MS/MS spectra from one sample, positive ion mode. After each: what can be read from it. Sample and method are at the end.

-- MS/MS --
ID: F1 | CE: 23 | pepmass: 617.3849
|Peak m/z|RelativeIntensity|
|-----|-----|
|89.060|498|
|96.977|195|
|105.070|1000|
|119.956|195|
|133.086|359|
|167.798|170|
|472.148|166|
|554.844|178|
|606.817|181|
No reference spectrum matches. Formula: undetermined. tR 1602 s.

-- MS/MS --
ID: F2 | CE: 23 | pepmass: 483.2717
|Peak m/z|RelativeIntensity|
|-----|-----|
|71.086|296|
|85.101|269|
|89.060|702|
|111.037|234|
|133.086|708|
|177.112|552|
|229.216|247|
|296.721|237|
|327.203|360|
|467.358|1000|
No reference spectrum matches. Formula: undetermined. tR 1602 s.

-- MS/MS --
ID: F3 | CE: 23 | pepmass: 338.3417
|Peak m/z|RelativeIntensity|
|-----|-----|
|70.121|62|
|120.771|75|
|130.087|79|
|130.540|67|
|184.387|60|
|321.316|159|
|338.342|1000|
Ion formula C22H44NO+; adduct and structure open. A better scan would help confirm this. tR 1603 s.

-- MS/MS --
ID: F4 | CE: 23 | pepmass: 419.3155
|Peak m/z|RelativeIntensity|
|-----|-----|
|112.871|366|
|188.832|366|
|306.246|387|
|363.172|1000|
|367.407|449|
Ion formula probably C26H43O4+. A better scan would help confirm this. Some main peaks are unassigned, so the spectrum may be mixed. The spectrum may be mixed. tR 1615 s.

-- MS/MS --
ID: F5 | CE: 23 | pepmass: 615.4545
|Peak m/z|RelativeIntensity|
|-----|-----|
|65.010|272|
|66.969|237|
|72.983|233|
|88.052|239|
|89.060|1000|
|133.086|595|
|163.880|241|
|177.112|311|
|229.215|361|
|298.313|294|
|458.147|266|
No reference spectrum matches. Formula: undetermined. The spectrum may be mixed. tR 1619 s.

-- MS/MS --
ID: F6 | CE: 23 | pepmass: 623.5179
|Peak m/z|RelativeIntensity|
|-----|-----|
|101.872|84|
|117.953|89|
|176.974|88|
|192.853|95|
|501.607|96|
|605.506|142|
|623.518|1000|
Likely inorganic or metal-containing ion. Estimated probability 0.65. tR 1619 s.

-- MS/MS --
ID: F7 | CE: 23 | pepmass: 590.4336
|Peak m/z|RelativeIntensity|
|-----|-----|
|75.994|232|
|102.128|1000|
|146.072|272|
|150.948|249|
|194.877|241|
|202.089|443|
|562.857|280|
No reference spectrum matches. Formula: undetermined. tR 1659 s.

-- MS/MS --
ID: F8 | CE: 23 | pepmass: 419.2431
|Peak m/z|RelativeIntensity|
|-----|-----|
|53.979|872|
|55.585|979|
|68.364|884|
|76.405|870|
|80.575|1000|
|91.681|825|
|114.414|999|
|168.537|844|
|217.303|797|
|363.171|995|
Ion formula probably C24H35O6+. This ion alone may not settle the call. Some main peaks are unassigned, so the spectrum may be mixed. The spectrum may be mixed. tR 1659 s.

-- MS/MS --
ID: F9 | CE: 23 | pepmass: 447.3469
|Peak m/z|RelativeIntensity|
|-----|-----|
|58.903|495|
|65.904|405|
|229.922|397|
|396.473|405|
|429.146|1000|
Ion formula probably C28H47O4+. Some main peaks are unassigned, so the spectrum may be mixed. tR 1682 s.

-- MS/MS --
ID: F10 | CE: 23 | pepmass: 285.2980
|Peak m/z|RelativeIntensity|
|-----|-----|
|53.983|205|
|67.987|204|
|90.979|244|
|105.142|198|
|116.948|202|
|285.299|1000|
Ion formula probably C18H38NO+. The selected precursor is its M+1 isotope peak. tR 1748 s.

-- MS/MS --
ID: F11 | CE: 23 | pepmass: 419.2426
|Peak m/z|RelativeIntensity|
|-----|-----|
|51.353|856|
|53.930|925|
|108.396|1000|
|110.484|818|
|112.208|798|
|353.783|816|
Ion formula probably C24H35O6+. This ion alone may not settle the call. Some main peaks are unassigned, so the spectrum may be mixed. The spectrum may be mixed. tR 1767 s.

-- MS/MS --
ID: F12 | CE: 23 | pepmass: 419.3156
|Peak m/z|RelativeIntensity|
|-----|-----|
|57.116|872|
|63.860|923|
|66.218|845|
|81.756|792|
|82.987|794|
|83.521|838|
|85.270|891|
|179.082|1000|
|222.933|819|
Ion formula probably C26H43O4+. Some main peaks are unassigned, so the spectrum may be mixed. The spectrum may be mixed. tR 1769 s.

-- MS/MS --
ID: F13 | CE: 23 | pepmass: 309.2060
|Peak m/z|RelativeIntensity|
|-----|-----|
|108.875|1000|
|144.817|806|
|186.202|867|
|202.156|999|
Ion formula probably C18H29O4+. Some main peaks are unassigned, so the spectrum may be mixed. tR 1787 s.

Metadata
Sample origin: Homo sapiens
MS platform: Thermo Orbitrap Exploris 240
Preparation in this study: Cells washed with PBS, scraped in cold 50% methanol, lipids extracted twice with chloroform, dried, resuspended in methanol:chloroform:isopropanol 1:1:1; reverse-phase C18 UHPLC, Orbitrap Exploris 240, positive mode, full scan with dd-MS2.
Time: 24 hours post infection
Material: cultured fibroblast cells
Strain: HFF-hTERT fibroblasts
Treatment: mock infection
Dataset: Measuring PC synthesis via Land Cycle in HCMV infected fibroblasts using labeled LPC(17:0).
